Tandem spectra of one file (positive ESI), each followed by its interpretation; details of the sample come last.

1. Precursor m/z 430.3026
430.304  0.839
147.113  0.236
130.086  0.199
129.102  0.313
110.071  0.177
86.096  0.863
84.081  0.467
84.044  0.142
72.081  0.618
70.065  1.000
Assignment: [M+H]+ of C20H39N5O5; a weak lead is CCC(C)C(N)C(=O)NC(C(=O)NC(C)C(=O)NC(CCCCN)C(=O)O)C(C)C or something close to it. Observed at 76 s.
Peak formulas, by exact mass: m/z 70.065 C4H8N+; m/z 72.081 C4H10N+; m/z 84.044 C4H6NO+; m/z 84.081 C5H10N+; m/z 86.096 C5H12N+; m/z 110.071 C5H8N3+; m/z 129.102 C6H13N2O+; m/z 130.086 C6H12NO2+; m/z 147.113 C6H15N2O2+; m/z 430.304 C20H40N5O5+ precursor

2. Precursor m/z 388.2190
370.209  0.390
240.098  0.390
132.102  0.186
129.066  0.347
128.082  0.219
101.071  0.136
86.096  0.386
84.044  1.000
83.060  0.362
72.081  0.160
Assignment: [M+H]+ of C16H29N5O6; a weak lead is Gln-Gln-Ile, CCC(C)C(NC(=O)C(CCC(N)=O)NC(=O)C(N)CCC(N)=O)C(=O)O or something close to it. Observed at 84 s.
Structure candidates for C16H29N5O6 [M+H]+, most likely first: 0.28 Gln-Gln-Leu, CC(C)CC(NC(=O)C(CCC(N)=O)NC(=O)C(N)CCC(N)=O)C(=O)O; 0.15 Gln-Gln-Ile, CCC(C)C(NC(=O)C(CCC(N)=O)NC(=O)C(N)CCC(N)=O)C(=O)O; 0.57 none of these
Peak formulas, by exact mass: m/z 72.081 C4H10N+; m/z 83.060 C4H7N2+; m/z 84.044 C4H6NO+; m/z 86.096 C5H12N+; m/z 101.071 C4H9N2O+; m/z 128.082 C5H10N3O+; m/z 129.066 C5H9N2O2+; m/z 132.102 C6H14NO2+; m/z 240.098 C10H14N3O4+; m/z 370.209 C16H28N5O5+ (loss of H2O)

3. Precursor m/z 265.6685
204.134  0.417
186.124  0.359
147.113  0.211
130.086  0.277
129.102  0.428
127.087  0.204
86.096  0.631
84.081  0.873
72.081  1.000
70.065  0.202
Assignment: Unassigned. Observed at 88 s.

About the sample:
Sample origin: Mus musculus
MS platform: Q Exactive
Material: colon contents
Method: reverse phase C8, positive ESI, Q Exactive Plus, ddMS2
Treatment: Trypanosoma cruzi infection
Time: 89 days post infection
Dataset: Mice GIMap Large-Intestine Positive
Repository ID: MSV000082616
